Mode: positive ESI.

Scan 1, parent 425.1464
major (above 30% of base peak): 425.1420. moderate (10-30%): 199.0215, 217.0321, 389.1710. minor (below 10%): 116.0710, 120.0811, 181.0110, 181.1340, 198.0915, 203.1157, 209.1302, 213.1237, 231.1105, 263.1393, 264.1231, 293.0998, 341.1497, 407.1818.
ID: Precursor loses HCl to 389.1710. Fragments with one fitting formula: 120.0811 C8H10N+, 116.0710 C5H10NO2+. tR 3.3 min.

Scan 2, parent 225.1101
major (above 30% of base peak): 225.1095 [C10H18NaO4+ precursor]. moderate (10-30%): 119.0859 [C9H11+], 147.0806 [C10H11O+ (H7NaO3 lost)], 161.0962, 165.0908 [C10H13O2+ (H5NaO2 lost)], 189.0911. minor (below 10%): 79.0549 [C6H7+], 91.0548 [C7H7+], 95.0497 [C6H7O+], 105.0704 [C8H9+], 107.0496 [C7H7O+], 111.0445 [C6H7O2+], 117.0702 [C9H9+], 125.0600 [C7H9O2+], 133.1014 [C10H13+ (H5NaO4 lost)], 143.0858, 179.1066, 207.1005 [C10H16NaO3+ (H2O lost)].
ID: Tentative composition C10H18NaO4+. This spectrum alone may not be enough to confirm it. tR 3.3 min.

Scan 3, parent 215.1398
major (above 30% of base peak): 155.1067 [C9H15O2+ (CH4N2O lost)], 215.1394 [C10H19N2O3+ precursor]. moderate (10-30%): 85.0403 [C3H5N2O+], 95.0861 [C7H11+], 109.1016 [C8H13+], 137.0962 [C9H13O+ (CH6N2O2 lost)]. minor (below 10%): 86.0971 [C5H12N+], 91.0548 [C7H7+], 93.0704 [C7H9+], 95.0497 [C6H7O+], 99.0557 [C4H7N2O+], 119.0859 [C9H11+ (CH8N2O3 lost)], 123.0808 [C8H11O+ (C2H8N2O2 lost)], 151.0755 [C9H11O2+ (CH8N2O lost)], 154.1228 [C9H16NO+ (CH3NO2 lost)], 172.1334 [C9H18NO2+ (HNCO lost)], 179.0705, 197.1305.
ID: Tentative composition C10H19N2O3+. tR 3.3 min.

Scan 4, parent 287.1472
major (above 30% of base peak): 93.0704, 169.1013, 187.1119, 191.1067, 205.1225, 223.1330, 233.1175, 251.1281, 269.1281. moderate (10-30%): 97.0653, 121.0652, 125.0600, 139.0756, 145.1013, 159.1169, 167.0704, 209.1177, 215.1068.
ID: Fragments with one fitting formula: 169.1013 C13H13+, 159.1169 C12H15+, 145.1013 C11H13+, 125.0600 C7H9O2+, 121.0652 C8H9O+, 97.0653 C6H9O+, 93.0704 C7H9+. tR 3.4 min.

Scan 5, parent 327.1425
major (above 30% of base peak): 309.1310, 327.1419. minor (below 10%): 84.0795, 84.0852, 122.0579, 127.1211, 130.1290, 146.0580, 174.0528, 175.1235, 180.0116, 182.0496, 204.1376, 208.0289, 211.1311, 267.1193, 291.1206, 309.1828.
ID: Tentative formulas, best first: C14H24NaO7+, score 0.14. tR 3.4 min.

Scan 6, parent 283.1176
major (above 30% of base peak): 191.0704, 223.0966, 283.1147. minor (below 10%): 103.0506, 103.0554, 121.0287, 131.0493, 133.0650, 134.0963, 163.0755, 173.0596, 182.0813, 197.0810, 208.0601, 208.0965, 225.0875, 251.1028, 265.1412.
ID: Precursor loses C2H4O2 to 223.0966. Tentative formulas, best first: C14H19O6+, score 0.94. If right, neutral C14H18O6, [M+H]+. Under C14H19O6+: main product ions: 223.0966 C12H15O4+, 197.0810 C10H13O4+, 191.0704 C11H11O3+, 163.0755 C10H11O2+, 131.0493 C9H7O+. tR 3.5 min.

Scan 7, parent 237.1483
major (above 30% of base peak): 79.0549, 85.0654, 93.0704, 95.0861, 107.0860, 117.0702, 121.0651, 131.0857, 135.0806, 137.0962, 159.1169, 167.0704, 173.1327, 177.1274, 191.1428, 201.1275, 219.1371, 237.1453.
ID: Precursor loses H2O to 219.1371, CH2O2 to 191.1428, C2H4O2 to 177.1274, CH2O2 + H2O to 173.1327. Fragments with one fitting formula: 173.1327 C13H17+, 159.1169 C12H15+, 137.0962 C9H13O+, 135.0806 C9H11O+, 131.0857 C10H11+, 121.0651 C8H9O+, 117.0702 C9H9+, 107.0860 C8H11+, 95.0861 C7H11+, 93.0704 C7H9+, 85.0654 C5H9O+, 79.0549 C6H7+. tR 3.8 min.

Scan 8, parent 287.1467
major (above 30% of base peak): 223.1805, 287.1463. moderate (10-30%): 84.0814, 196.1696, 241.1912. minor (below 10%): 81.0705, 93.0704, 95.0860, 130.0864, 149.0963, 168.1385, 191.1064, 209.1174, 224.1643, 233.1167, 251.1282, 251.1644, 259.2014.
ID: Fragments with one fitting formula: 168.1385 C10H18NO+, 149.0963 C10H13O+, 130.0864 C6H12NO2+, 93.0704 C7H9+, 84.0814 C5H10N+, 81.0705 C6H9+. tR 3.8 min.

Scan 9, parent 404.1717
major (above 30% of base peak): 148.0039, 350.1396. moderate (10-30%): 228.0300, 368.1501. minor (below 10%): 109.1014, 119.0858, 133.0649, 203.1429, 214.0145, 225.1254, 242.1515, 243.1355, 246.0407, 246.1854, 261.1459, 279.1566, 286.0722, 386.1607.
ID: Precursor loses 2 H2O to 368.1501, 3 H2O to 350.1396. Tentative formulas, best first: C16H31NNaO7S+, score 0.19. tR 3.8 min.

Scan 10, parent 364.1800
major (above 30% of base peak): 126.0222 [C2H8NO3S+], 221.1536 [C14H21O2+]. moderate (10-30%): 105.0703 [C8H9+], 119.0858 [C9H11+], 133.1013 [C10H13+], 140.0707 [C7H10NO2+], 151.0754 [C9H11O2+], 153.0911 [C9H13O2+], 161.1325 [C12H17+], 175.1482 [C13H19+], 192.0325 [C6H10NO4S+], 193.1588 [C13H21O+], 203.1431 [C14H19O+], 206.0482 [C7H12NO4S+], 222.0430 [C7H12NO5S+], 224.0586 [C7H14NO5S+], 364.1835 [C16H30NO6S+ precursor]. minor (below 10%): 95.0860 [C7H11+].
ID: Tentative composition C16H30NO6S+. This ion alone may not settle the call. tR 3.8 min.

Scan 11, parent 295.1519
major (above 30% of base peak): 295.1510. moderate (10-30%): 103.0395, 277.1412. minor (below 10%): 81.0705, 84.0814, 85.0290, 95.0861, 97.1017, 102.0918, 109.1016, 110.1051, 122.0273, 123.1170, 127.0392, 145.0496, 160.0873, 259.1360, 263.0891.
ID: Precursor loses H2O to 277.1412. Tentative formulas, best first: C12H19N6O3+, score 0.64; C14H24NaO5+, score 0.21. If right, neutral C12H18N6O3, [M+H]+. Under C12H19N6O3+: fragment formulas: 277.1412 C12H17N6O2+, 160.0873 C9H10N3+, 127.0392 C6H7O3+, 109.1016 C8H13+, 103.0395 C4H7O3+, 102.0918 C5H12NO+, 97.1017 C7H13+, 95.0861 C7H11+, 85.0290 C4H5O2+, 84.0814 C5H10N+, 81.0705 C6H9+. tR 3.9 min.

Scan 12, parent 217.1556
major (above 30% of base peak): 93.0704 [C7H9+], 95.0860 [C7H11+], 113.0964 [C7H13O+], 121.1014 [C9H13+ (CH8N2O3 lost)], 139.1118 [C9H15O+ (CH6N2O2 lost)], 157.1223 [C9H17O2+ (CH4N2O lost)]. moderate (10-30%): 79.0549 [C6H7+], 81.0705 [C6H9+], 83.0498 [C5H7O+], 85.1018 [C6H13+], 156.1384 [C9H18NO+ (CH3NO2 lost)]. minor (below 10%): 87.0558 [C3H7N2O+], 97.0652 [C6H9O+], 97.1016, 135.1169, 155.0703, 173.0813, 217.1549 [C10H21N2O3+ precursor].
ID: Likely formula C10H20N2O3 ([M+H]+, ion C10H21N2O3+). tR 3.9 min.

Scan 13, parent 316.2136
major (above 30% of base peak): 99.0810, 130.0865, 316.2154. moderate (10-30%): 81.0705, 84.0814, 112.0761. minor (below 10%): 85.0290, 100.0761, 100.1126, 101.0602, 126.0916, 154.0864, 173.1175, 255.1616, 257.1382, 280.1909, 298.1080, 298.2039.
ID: Fragments with one fitting formula: 173.1175 C9H17O3+, 130.0865 C6H12NO2+, 112.0761 C6H10NO+, 101.0602 C5H9O2+, 99.0810 C6H11O+, 84.0814 C5H10N+, 81.0705 C6H9+. tR 3.9 min.

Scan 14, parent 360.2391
major (above 30% of base peak): 156.1021 [C8H14NO2+], 174.1127 [C8H16NO3+], 360.2358 [C18H34NO6+ precursor]. moderate (10-30%): 81.0342 [C5H5O+], 97.0654 [C6H9O+]. minor (below 10%): 93.0704, 110.0969 [C7H12N+], 120.0811 [C8H10N+], 121.0651 [C8H9O+], 138.0914 [C8H12NO+], 157.0861 [C8H13O3+], 172.1334, 211.1328 [C12H19O3+], 235.1524, 270.1701 [C14H24NO4+ (C4H10O2 lost)], 288.1797, 316.2277, 342.2293.
ID: Tentative composition C18H34NO6+. This scan alone may not settle the call. tR 4.0 min.

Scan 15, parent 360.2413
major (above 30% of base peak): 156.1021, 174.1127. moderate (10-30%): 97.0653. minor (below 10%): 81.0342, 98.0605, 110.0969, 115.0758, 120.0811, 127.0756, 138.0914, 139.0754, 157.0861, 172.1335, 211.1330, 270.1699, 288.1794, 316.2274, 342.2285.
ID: Fragments with one fitting formula: 156.1021 C8H14NO2+, 138.0914 C8H12NO+, 97.0653 C6H9O+, 81.0342 C5H5O+. tR 4.0 min.

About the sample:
Organism: Mus musculus
MS platform: Q Exactive
Study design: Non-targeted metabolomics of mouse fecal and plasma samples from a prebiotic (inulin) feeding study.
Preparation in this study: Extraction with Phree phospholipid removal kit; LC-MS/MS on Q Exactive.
Sample metadata: extract: Phree phospholipid removal kit; treatment: inulin prebiotic
Data set: Plasma and Fecal Samples
